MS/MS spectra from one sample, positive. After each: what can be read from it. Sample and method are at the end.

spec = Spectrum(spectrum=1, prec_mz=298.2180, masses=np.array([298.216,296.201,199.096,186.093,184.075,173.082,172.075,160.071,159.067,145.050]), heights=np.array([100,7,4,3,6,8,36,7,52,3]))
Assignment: Tentatively CCCCCCCCC=CCc1cc(=O)c2ccccc2[nH]1 or a related isomer (C20H27NO, [M+H]+). Likely class: Quinolines and derivatives. Confidence 0.52. Retention 293 s.
Peak assignments: 172.075 C11H10NO+ (C9H18 lost); 184.075 C12H10NO+ (C8H18 lost); 186.093 C12H12NO+ (C8H16 lost); 298.216 precursor
Possible structures for C20H27NO [M+H]+ (probability): CCCCCCCCC=CCc1cc(=O)c2ccccc2[nH]1: 0.52; 2-[(E)-dec-1-enyl]-1-methylquinolin-4-one, CCCCCCCCC=Cc1cc(=O)c2ccccc2n1C: 0.06; 2-octyl-1-prop-1-enylquinolin-4-one, CC=Cn1c(CCCCCCCC)cc(=O)c2ccccc21: 0.04; not listed: 0.38

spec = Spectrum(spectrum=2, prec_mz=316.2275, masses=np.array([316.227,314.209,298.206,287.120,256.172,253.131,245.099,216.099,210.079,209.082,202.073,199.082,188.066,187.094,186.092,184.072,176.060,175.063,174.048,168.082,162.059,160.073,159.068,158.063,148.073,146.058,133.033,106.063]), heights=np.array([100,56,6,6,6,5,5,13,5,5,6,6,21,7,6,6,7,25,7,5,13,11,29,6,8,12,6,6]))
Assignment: Tentative composition C20H30NO2+. Retention 316 s.

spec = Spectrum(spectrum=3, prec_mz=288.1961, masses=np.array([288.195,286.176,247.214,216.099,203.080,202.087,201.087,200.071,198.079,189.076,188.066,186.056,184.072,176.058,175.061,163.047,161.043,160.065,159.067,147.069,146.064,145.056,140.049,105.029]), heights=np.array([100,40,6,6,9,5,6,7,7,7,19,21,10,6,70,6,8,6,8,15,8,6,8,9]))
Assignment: Tentative composition C18H26NO2+. This scan alone may not settle the call. Much of the strong signal is not assigned to this ion. Retention 382 s.

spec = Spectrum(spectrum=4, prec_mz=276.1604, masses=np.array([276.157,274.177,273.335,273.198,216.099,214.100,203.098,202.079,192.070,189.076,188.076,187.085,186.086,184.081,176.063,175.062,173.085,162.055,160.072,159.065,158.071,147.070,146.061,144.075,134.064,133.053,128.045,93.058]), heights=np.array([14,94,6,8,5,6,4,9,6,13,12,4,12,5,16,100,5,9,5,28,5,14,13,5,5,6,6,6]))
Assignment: Tentative composition C16H22NO3+. This scan alone may not settle the call. Retention 264 s.

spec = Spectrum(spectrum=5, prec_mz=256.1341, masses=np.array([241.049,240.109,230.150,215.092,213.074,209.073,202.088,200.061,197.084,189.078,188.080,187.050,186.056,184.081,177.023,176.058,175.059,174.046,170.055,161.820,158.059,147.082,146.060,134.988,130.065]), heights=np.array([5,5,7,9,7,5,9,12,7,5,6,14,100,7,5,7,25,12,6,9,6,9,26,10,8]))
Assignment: Tentative composition C16H18NO2+. Confidence 0.52. Retention 268 s.
Peak assignments: 130.065 C9H8N+ (C7H10O2 lost); 146.060 C9H8NO+ (C7H10O lost); 147.082 C10H11O+ (C6H7NO lost); 158.059 C10H8NO+ (C6H10O lost); 186.056 C11H8NO2+ (C5H10 lost); 202.088 C12H12NO2+ (C4H6 lost)

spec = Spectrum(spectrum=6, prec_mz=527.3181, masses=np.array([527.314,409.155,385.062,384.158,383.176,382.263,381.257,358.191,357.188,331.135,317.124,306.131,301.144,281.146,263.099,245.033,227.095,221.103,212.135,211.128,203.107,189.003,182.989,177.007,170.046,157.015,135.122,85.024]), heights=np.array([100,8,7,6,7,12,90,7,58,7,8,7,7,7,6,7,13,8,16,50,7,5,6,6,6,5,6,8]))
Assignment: Tentatively Rha-C10-C10, CCCCCCCC(CC(=O)O)OC(=O)CC(CCCCCCC)OC1OC(C)C(O)C(O)C1O or a related isomer (C26H48O9, [M+Na]+). Confidence 0.61. Retention 330 s.
Peak assignments: 85.024 C2H6NaO2+; 182.989 C5H4NaO6+; 189.003 C6H5O7+; 203.107 C13H15O2+; 211.128 C10H20NaO3+; 221.103 C9H17O6+; 381.257 C20H38NaO5+ (C6H10O4 lost); 527.314 precursor
Possible structures for C26H48O9 [M+Na]+ (probability): Rha-C10-C10, CCCCCCCC(CC(=O)O)OC(=O)CC(CCCCCCC)OC1OC(C)C(O)C(O)C1O: 0.61; not listed: 0.39

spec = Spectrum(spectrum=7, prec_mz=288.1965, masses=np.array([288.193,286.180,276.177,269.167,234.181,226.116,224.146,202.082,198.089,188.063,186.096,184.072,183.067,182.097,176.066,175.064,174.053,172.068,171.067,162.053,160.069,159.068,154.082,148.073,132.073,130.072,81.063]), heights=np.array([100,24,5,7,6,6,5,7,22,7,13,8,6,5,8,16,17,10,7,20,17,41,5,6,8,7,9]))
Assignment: Tentative composition C18H26NO2+. Retention 245 s.

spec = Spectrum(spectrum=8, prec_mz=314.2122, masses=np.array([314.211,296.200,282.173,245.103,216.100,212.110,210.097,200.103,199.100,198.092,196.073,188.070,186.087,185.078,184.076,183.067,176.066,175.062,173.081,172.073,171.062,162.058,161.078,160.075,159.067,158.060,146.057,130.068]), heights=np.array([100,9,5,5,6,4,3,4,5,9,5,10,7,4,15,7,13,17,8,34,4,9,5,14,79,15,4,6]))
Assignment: C20H28NO2+; most likely C20H27NO2 as [M+H]+. No structure assigned. Confidence 0.75. Retention 295 s.
Peak assignments: 158.060 C10H8NO+ (C10H20O lost); 160.075 C10H10NO+ (C10H18O lost); 184.076 C12H10NO+ (C8H18O lost); 188.070 C11H10NO2+ (C9H18 lost); 198.092 C13H12NO+ (C7H16O lost); 216.100 C13H14NO2+ (C7H14 lost); 296.200 C20H26NO+ (H2O lost); 314.211 precursor

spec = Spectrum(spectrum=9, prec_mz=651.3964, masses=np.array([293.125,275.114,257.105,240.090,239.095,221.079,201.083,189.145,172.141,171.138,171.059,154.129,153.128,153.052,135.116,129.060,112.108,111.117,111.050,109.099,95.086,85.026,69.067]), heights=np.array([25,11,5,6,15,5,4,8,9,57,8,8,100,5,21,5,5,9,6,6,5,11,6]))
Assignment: Tentatively Rha-Rha-C10-C10, CCCCCCCC(CC(=O)O)OC(=O)CC(CCCCCCC)OC1OC(C)C(O)C(O)C1OC1OC(C)C(O)C(O)C1O or a related isomer (C32H58O13, [M+H]+). Likely class: Fatty Acyls. Confidence 0.59. Retention 306 s.
Peak assignments: 95.086 C7H11+; 111.117 C8H15+; 135.116 C10H15+; 153.128 C10H17O+; 171.138 C10H19O2+; 221.079 C12H13O4+; 257.105 C12H17O6+; 275.114 C12H19O7+; 293.125 C12H21O8+
Possible structures for C32H58O13 [M+H]+ (probability): Rha-Rha-C10-C10, CCCCCCCC(CC(=O)O)OC(=O)CC(CCCCCCC)OC1OC(C)C(O)C(O)C1OC1OC(C)C(O)C(O)C1O: 0.59; CCCCCCCC(CC(=O)O)OC(=O)CC(CCCCCCC)OC1OC(C)C(O)C(OC2OC(C)C(O)C(O)C2O)C1O: 0.12; not listed: 0.29

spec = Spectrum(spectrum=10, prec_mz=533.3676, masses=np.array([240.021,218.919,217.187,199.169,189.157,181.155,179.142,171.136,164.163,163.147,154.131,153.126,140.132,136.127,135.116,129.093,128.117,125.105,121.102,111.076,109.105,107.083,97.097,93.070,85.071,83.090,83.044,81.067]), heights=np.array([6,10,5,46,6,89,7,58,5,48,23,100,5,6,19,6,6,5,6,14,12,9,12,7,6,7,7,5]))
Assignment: Tentatively CCCCCCCCCC(CC(=O)OC(CCCCCCC)CC(=O)O)OC1OC(C)C(O)C(O)C1O or a related isomer (C28H52O9, [M+H]+). Likely class: Fatty Acyls. Confidence 0.52. Retention 362 s.
Peak assignments: 93.070 C7H9+; 121.102 C9H13+; 129.093 C7H13O2+; 135.116 C10H15+; 153.126 C10H17O+; 163.147 C12H19+; 171.136 C10H19O2+; 179.142 C12H19O+; 199.169 C12H23O2+
Possible structures for C28H52O9 [M+H]+ (probability): CCCCCCCCCC(CC(=O)OC(CCCCCCC)CC(=O)O)OC1OC(C)C(O)C(O)C1O: 0.26; CCCCCCCCCC(CC(=O)O)OC(=O)CC(CCCCCCC)OC1OC(C)C(O)C(O)C1O: 0.18; not listed: 0.56

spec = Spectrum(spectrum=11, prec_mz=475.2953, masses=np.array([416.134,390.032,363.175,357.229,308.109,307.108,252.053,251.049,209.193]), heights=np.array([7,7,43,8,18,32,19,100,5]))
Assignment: C28H44O4P+; most likely C28H43O4P as [M+H]+. No structure assigned. Retention 380 s.

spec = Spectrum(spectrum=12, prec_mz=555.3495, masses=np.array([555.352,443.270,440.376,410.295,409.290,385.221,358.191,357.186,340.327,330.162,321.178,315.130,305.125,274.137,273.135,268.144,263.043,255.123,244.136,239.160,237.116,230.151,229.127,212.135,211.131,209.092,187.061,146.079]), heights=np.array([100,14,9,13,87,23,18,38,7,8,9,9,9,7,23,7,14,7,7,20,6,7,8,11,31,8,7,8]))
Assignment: Tentatively CCCCCCCCCC(CC(=O)O)OC(=O)CC(CCCCCCC)OC1OC(C)C(O)C(O)C1O or a related isomer (C28H52O9, [M+Na]+). Likely class: Fatty Acyls. Confidence 0.51. Retention 361 s.
Peak assignments: 187.061 C8H11O5+; 239.160 C12H24NaO3+; 273.135 C13H21O6+; 305.125 C13H21O8+; 357.186 C16H30NaO7+ (C12H22O2 lost); 409.290 C22H42NaO5+ (C6H10O4 lost); 555.352 precursor
Possible structures for C28H52O9 [M+Na]+ (probability): CCCCCCCCCC(CC(=O)O)OC(=O)CC(CCCCCCC)OC1OC(C)C(O)C(O)C1O: 0.33; CCCCCCCCCC(CC(=O)OC(CCCCCCC)CC(=O)O)OC1OC(C)C(O)C(O)C1O: 0.13; not listed: 0.54

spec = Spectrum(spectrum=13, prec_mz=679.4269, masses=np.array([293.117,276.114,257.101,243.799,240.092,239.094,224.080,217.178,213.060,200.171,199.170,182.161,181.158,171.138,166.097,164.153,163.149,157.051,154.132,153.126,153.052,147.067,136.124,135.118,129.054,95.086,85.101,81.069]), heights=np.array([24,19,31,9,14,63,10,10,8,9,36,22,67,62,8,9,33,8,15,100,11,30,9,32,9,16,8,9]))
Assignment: Tentatively CCCCCCCCCC(CC(=O)OC(CCCCCCC)CC(=O)O)OC1OC(C)C(O)C(O)C1OC1OC(C)C(O)C(O)C1O or a related isomer (C34H62O13, [M+H]+). Likely class: Fatty Acyls. Confidence 0.52. Retention 335 s.
Peak assignments: 81.069 C6H9+; 85.101 C6H13+; 95.086 C7H11+; 129.054 C6H9O3+; 135.118 C10H15+; 147.067 C6H11O4+; 153.126 C10H17O+; 157.051 C7H9O4+; 163.149 C12H19+; 171.138 C10H19O2+; 181.158 C12H21O+; 199.170 C12H23O2+; 213.060 C6H13O8+; 217.178 C12H25O3+; 239.094 C12H15O5+; 257.101 C12H17O6+; 293.117 C19H17O3+
Possible structures for C34H62O13 [M+H]+ (probability): CCCCCCCCCC(CC(=O)OC(CCCCCCC)CC(=O)O)OC1OC(C)C(O)C(O)C1OC1OC(C)C(O)C(O)C1O: 0.18; CCCCCCCCCC(CC(=O)O)OC(=O)CC(CCCCCCC)OC1OC(C)C(O)C(O)C1OC1OC(C)C(O)C(O)C1O: 0.14; not listed: 0.68

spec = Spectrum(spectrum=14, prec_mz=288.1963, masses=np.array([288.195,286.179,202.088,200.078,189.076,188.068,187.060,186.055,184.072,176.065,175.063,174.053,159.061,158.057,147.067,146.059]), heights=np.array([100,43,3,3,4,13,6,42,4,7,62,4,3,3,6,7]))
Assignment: Ion formula C18H26NO2+; adduct and structure open. Retention 301 s.

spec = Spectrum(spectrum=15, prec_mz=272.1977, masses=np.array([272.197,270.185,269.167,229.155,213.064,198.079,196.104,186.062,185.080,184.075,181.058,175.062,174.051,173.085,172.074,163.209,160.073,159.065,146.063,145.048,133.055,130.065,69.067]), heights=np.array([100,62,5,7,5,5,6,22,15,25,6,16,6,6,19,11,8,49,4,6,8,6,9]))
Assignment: Likely magnesium adduct ion: MgC13H27N3Na+. Confidence 0.73. Retention 289 s.

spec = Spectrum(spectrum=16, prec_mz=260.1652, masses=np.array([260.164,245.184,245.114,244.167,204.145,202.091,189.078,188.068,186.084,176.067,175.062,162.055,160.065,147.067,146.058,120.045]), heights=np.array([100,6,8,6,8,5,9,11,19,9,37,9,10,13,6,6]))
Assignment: C16H22NO2+; most likely C16H21NO2 as [M+H]+. No structure assigned. Retention 359 s.

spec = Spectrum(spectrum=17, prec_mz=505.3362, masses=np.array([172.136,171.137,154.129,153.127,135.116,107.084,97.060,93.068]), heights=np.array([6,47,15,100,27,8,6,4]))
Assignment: [M+H]+ of C26H48O9; probably Rha-C10-C10, CCCCCCCC(CC(=O)O)OC(=O)CC(CCCCCCC)OC1OC(C)C(O)C(O)C1O or a near isomer. Confidence 0.78. Retention 327 s.
Peak assignments: 107.084 C8H11+; 135.116 C10H15+; 153.127 C10H17O+; 171.137 C10H19O2+
Possible structures for C26H48O9 [M+H]+ (probability): Rha-C10-C10, CCCCCCCC(CC(=O)O)OC(=O)CC(CCCCCCC)OC1OC(C)C(O)C(O)C1O: 0.78; not listed: 0.22

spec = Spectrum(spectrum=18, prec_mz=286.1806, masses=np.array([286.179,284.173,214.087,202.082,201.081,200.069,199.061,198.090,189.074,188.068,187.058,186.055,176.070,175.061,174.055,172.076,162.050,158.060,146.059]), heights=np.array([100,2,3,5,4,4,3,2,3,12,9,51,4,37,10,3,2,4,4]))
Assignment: Likely calcium adduct ion: CaC15H29NNa+. Confidence 0.79. Retention 305 s.

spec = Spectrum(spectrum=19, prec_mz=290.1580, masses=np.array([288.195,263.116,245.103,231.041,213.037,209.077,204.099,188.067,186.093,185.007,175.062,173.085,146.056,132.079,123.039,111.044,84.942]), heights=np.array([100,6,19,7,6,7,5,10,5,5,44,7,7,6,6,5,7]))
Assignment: Likely calcium adduct ion: CaC13H29NOCl+. Confidence 0.60. Retention 318 s.

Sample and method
Source: Pseudomonas aeruginosa
Instrument: microTOF LC
Extract: ethyl acetate/methanol
Genotype: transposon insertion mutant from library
Strain: PA14
Study: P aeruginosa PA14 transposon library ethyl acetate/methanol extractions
Keywords: proteomics
